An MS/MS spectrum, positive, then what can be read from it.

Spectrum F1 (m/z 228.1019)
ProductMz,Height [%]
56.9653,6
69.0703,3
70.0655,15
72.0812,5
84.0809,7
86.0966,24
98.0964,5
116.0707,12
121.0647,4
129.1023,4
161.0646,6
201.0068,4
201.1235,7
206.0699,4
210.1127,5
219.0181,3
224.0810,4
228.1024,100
Candidate ion formulas, none certain: C14H14NO2+ (55% of fragment height). Assuming C14H14NO2+: fragment formulas: 121.0647 C8H9O+, 70.0655 C4H8N+, 69.0703 C5H9+. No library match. Elutes at 1.8 min.

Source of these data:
Sample origin: Homo sapiens
Acquired on: Q Exactive
Study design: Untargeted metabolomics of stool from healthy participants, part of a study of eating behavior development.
Material: stool
Method: C18 RP-UHPLC, Q Exactive, positive mode
Extract: ethanol-water (9:1)
Clinical group: healthy
Dataset: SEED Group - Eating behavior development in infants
